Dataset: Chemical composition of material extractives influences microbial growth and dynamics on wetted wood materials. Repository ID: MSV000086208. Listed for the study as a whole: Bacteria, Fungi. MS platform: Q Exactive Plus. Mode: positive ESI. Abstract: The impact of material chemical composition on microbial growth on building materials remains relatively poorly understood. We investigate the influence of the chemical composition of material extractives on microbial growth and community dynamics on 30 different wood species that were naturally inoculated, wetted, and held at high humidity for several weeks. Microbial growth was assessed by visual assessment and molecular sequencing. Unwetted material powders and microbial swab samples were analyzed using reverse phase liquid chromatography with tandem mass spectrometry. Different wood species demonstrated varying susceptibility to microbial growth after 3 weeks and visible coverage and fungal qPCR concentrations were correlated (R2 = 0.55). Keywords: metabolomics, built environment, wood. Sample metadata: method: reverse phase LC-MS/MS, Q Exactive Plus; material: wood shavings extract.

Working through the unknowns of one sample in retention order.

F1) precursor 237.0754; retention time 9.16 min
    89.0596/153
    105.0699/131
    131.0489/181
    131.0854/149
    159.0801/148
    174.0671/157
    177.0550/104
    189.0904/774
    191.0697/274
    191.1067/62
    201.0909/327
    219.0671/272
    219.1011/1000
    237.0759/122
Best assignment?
Ion formula probably C12H13O5+.

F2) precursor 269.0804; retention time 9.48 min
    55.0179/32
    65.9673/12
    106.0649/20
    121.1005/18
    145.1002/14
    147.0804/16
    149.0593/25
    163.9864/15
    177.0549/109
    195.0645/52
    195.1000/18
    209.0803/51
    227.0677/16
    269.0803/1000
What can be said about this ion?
The ion is C16H13O4+.

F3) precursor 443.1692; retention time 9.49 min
    103.0540/94 C8H7+
    123.0445/50 C7H7O2+
    131.0492/1000 C9H7O+
    133.0651/73 C9H9O+
    137.0600/87 C8H9O2+
    139.0393/59 C7H7O3+
    161.0596/163 C10H9O2+
    163.0754/309 C10H11O2+
    167.0699/66 C9H11O3+
    179.0698/59 C10H11O3+
    229.0849/64 C14H13O3+
    247.0962/51 C14H15O4+
    368.1264/111
    383.1516/146
Identity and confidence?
Ion formula probably C24H27O8+. Confidence 0.80.

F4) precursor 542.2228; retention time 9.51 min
    95.0489/61 C6H7O+
    121.0645/212 C8H9O+
    123.0437/30
    151.0387/193 C8H7O3+
    165.0543/1000 C9H9O3+
    166.0578/39
    271.0955/57 C16H15O4+
What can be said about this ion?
[M+NH4]+ of C25H32O12; a weak lead is Ligstroside, CC=C1C(OC2OC(CO)C(O)C(O)C2O)OC=C(C(=O)OC)C1CC(=O)OCCc1ccc(O)cc1 or something close to it. Confidence 0.52.
Ranked candidates for C25H32O12 [M+NH4]+: 0.24 Ligstroside, CC=C1C(OC2OC(CO)C(O)C(O)C2O)OC=C(C(=O)OC)C1CC(=O)OCCc1ccc(O)cc1; 0.09 CC=C1C(OC2OC(CO)C(O)C(O)C2O)OC=C(C(=O)OC)C1CC(=O)Oc1ccc(CCO)cc1; 0.67 not listed

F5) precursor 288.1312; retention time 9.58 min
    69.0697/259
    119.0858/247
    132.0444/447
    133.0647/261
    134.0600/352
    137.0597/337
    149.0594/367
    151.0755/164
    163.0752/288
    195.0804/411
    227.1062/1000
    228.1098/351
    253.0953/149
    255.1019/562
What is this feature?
Fragments with one fitting formula: 151.0755 C9H11O2+, 137.0597 C8H9O2+, 119.0858 C9H11+, 69.0697 C5H9+. No formula scored well. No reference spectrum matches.

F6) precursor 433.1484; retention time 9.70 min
    71.0489/69 C4H7O+
    107.0490/75 C7H7O+
    161.0594/119 C10H9O2+
    167.0700/305 C9H11O3+
    175.0750/167 C11H11O2+
    181.0491/1000 C9H9O4+
    192.0781/169 C11H12O3+•
    193.0857/91 C11H13O3+
    203.0702/70 C12H11O3+
    207.0653/109 C11H11O4+
    221.0803/290 C12H13O4+
    235.0959/253 C13H15O4+
    287.0544/267 C15H11O6+
    367.0792/97
Identity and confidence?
C22H25O9+; most likely C22H24O9 as [M+H]+. No structure assigned. Confidence 0.84.

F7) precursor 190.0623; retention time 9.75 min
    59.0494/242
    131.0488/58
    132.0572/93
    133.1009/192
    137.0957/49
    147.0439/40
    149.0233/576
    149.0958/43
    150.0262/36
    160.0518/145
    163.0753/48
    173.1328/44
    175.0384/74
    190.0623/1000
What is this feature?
Losses from the precursor: CH2O to 160.0518. Fragments with one fitting formula: 59.0494 C3H7O+. No formula scored well. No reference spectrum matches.

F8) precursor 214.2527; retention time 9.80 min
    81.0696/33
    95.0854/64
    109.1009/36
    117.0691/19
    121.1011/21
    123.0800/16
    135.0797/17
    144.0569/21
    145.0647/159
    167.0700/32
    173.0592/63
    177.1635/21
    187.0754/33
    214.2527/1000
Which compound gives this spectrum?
The ion is C14H32N+. This scan alone may not settle the call.

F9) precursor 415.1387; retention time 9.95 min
    107.0491/40
    145.0647/47 C10H9O+
    151.0754/44 C9H11O2+
    167.0701/118 C9H11O3+
    173.0597/49 C11H9O2+
    181.0494/1000 C9H9O4+
    182.0530/41
    183.0435/42 C12H7O2+
    201.0547/198 C12H9O3+
    205.0858/39
    229.0495/168 C13H9O4+
    233.0808/280 C13H13O4+
    261.0753/125 C14H13O5+
    344.1608/64
Annotation?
C22H23O8+; most likely C22H22O8 as [M+H]+. No structure assigned. Confidence 0.74.

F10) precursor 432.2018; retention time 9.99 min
    131.0493/342 C9H7O+
    137.0597/417 C8H9O2+
    151.0748/289 C9H11O2+
    161.0594/260 C10H9O2+
    175.0755/689 C11H11O2+
    181.0493/464 C9H9O4+
    189.0912/547 C12H13O2+
    205.0861/156 C12H13O3+
    207.0645/495 C11H11O4+
    208.0729/719 C11H12O4+•
    219.1010/505 C13H15O3+
    273.1116/1000 C16H17O4+
    323.1272/359 C20H19O4+
    367.1536/300 C22H23O5+ loss of CH7NO2
What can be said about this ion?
Ion formula probably C23H30NO7+. Confidence 0.62.

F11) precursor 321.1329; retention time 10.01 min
    81.0698/112 C6H9+
    93.0698/190 C7H9+
    105.0698/106 C8H9+
    106.0650/98
    119.0854/72 C9H11+
    121.0647/1000 C8H9O+
    131.0493/359 C9H7O+
    133.0642/107 C9H9O+
    151.0385/360 C8H7O3+
    161.0598/564 C10H9O2+
    184.0762/66
    201.0913/116 C13H13O2+
    229.0849/115 C14H13O3+ loss of C3H8O3
    289.1096/71
Identity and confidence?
C17H21O6+; most likely C17H20O6 as [M+H]+. No structure assigned. Confidence 0.84.
Ranked candidates for C17H20O6 [M+H]+: 0.07 guaiacylglycerol-beta-guaiacyl ether, COc1cc(C(O)C(CO)Oc2ccccc2OC)ccc1O; 0.04 1,2-bis(3-methoxy-4-oxidanyl-phenyl)propane-1,3-diol, COc1cc(C(O)C(CO)c2ccc(O)c(OC)c2)ccc1O; 0.89 not listed

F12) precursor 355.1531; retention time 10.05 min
    75.0258/38
    131.0488/137 C9H7O+
    137.0594/1000 C8H9O2+
    138.0630/44
    151.0387/83 C8H7O3+
    161.0595/39
    161.0956/106 C11H13O+
    167.0699/87 C9H11O3+
    175.0754/49 C11H11O2+
    205.0858/182 C12H13O3+
    249.1850/83
    295.0952/41 C18H15O4+ loss of C3H8O
    305.0800/49
    323.0901/68
Annotation?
C21H23O5+; most likely C21H22O5 as [M+H]+. No structure assigned. Confidence 0.74.

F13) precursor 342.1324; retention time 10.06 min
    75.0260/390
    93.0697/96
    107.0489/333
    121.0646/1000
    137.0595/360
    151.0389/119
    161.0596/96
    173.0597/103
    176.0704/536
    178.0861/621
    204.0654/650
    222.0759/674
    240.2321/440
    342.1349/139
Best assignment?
Fragments with one fitting formula: 121.0646 C8H9O+, 107.0489 C7H7O+, 93.0697 C7H9+. Candidate ion formulas, none certain: C19H20NO5+ (84% of fragment height). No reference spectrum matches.

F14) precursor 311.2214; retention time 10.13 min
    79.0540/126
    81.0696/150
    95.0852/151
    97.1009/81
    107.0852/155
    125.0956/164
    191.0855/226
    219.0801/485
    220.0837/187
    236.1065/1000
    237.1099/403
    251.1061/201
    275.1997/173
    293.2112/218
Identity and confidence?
C18H31O4+; most likely C18H30O4 as [M+H]+. No structure assigned. Much of the strong signal is not assigned to this ion.

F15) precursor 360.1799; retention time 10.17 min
    75.0259/1000
    107.0492/238 C7H7O+
    121.0644/808 C8H9O+
    131.0489/362 C9H7O+
    137.0595/196 C8H9O2+
    151.0387/558 C8H7O3+
    161.0962/206 C11H13O+
    163.0752/389 C10H11O2+
    167.0699/703 C9H11O3+
    175.0755/211 C11H11O2+
    181.0495/633 C9H9O4+
    207.0652/250 C11H11O4+
    235.0971/210 C13H15O4+
    307.1323/341 C20H19O3+ loss of 2 H2O + NH3
Which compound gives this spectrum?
Ion formula probably C20H26NO5+. Confidence 0.60.

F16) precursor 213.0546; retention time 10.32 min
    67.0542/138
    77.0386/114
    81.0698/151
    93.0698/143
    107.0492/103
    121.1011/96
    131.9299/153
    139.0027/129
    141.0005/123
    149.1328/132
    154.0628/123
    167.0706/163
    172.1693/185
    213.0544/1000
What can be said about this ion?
Ion formula probably C13H9O3+. The call may need more than this one scan.

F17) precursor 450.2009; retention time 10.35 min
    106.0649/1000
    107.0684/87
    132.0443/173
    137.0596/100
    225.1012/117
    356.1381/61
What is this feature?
Ion formula probably C28H25N4O2+. The selected precursor is its M+1 isotope peak. Confidence 0.74.

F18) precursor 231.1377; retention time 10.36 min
    69.0333/43 C4H5O+
    109.1013/41 C8H13+
    119.0855/43 C9H11+
    147.0804/56 C10H11O+ loss of C5H8O
    161.0961/104 C11H13O+ loss of C4H6O
    163.1111/42 C11H15O+ loss of C4H4O
    171.1161/45 C13H15+ loss of C2H4O2
    175.0386/68
    185.1326/59 C14H17+ loss of CH2O2
    189.0906/40 C12H13O2+ loss of C3H6
    189.1261/55
    203.1438/117
    213.1277/103 C15H17O+ loss of H2O
    231.1373/1000 C15H19O2+ precursor
Annotation?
The ion is C15H19O2+. Confidence 0.99.

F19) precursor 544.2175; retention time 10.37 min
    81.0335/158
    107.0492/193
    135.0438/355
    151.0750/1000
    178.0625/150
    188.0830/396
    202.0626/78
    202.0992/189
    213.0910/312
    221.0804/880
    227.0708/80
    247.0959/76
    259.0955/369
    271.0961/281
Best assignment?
Fragments with one fitting formula: 107.0492 C7H7O+, 81.0335 C5H5O+. No formula scored well. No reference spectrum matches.

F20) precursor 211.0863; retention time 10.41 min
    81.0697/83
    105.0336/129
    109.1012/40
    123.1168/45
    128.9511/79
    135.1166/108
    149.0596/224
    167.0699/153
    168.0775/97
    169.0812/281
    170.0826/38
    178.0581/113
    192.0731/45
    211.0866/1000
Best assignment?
Ion formula probably C13H11N2O+. The call may need more than this one scan.

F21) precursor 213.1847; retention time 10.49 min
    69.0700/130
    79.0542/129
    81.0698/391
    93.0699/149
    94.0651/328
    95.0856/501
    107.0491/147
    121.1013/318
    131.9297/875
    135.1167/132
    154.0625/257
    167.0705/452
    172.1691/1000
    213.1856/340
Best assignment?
C13H25O2+; most likely C13H24O2 as [M+H]+. No structure assigned. Much of the strong signal is not assigned to this ion.

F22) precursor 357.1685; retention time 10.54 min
    118.0777/200 C9H10+•
    119.0484/71 C8H7O+
    121.0646/396 C8H9O+
    137.0592/364 C8H9O2+
    147.0436/335 C9H7O2+
    161.0958/1000 C11H13O+
    162.0991/149
    175.1113/60 C12H15O+
    176.1194/270 C12H16O+•
    177.0903/374 C11H13O2+
    179.0703/218 C10H11O3+
    249.1845/729
    250.1881/193
    286.1211/152
Best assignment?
C21H25O5+; most likely C21H24O5 as [M+H]+. No structure assigned. Confidence 0.70.

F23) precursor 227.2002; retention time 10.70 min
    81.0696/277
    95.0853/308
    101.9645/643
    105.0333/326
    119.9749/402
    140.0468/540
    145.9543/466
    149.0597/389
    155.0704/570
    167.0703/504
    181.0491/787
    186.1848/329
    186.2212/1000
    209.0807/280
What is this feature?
Ion formula probably C14H27O2+. The call may need more than this one scan. Much of the strong signal is not assigned to this ion.

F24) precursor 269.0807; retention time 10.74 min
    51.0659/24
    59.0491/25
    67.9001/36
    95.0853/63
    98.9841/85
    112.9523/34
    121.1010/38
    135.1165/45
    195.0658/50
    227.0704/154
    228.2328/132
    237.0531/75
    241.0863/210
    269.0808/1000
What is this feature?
The ion is C16H13O4+.

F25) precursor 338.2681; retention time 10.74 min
    81.0697/108 C6H9+
    93.0698/200 C7H9+
    95.0855/76 C7H11+
    105.0698/98 C8H9+
    107.0854/111 C8H11+
    109.1008/75 C8H13+
    119.0854/82 C9H11+
    121.1011/78 C9H13+
    133.1009/68 C10H13+
    137.0959/1000 C9H13O+
    147.1173/88 C11H15+
    161.1335/71
    187.1489/67
    199.1472/83
Annotation?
C20H36NO3+; most likely C20H32O3 as [M+NH4]+. No structure assigned. Confidence 0.79.

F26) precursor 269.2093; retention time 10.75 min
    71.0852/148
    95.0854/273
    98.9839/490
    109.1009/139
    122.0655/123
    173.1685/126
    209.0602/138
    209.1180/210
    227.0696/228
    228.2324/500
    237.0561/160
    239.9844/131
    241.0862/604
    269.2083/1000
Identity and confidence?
Ion formula probably C14H30NaO3+. Another ion of the same compound would help confirm this.

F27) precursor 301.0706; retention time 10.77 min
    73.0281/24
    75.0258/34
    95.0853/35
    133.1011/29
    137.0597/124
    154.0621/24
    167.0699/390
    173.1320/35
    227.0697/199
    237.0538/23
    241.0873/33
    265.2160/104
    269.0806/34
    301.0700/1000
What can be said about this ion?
The ion is C16H13O6+.

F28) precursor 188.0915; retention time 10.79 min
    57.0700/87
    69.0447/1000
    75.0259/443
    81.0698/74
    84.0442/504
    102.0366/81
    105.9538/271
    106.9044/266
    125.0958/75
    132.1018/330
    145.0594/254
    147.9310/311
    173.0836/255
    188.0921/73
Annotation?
Fragments with one fitting formula: 132.1018 C6H14NO2+, 125.0958 C8H13O+, 84.0442 C4H6NO+, 81.0698 C6H9+, 69.0447 C3H5N2+, 57.0700 C4H9+. No formula scored well. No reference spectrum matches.

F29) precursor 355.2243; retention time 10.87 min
    55.0543/201 C4H7+
    57.0700/235 C4H9+
    83.0853/99 C6H11+
    98.9841/356 H4O4P+
    118.0775/196 C9H10+•
    133.1006/91 C10H13+
    143.0102/94 C2H8O5P+
    161.0959/869 C11H13O+
    175.1111/85 C12H15O+
    176.1192/415 C12H16O+•
    177.0911/507 C11H13O2+
    187.1118/108 C13H15O+
    199.0732/415 C6H16O5P+
    249.1845/1000 C16H25O2+
What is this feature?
C16H36O6P+; most likely C16H35O6P as [M+H]+. No structure assigned. Confidence 0.88.
Ranked candidates for C16H35O6P [M+H]+: 0.16 CCCCOCCOP(=O)(OCCCC)OCCOCCCC (in silico); 0.84 not listed
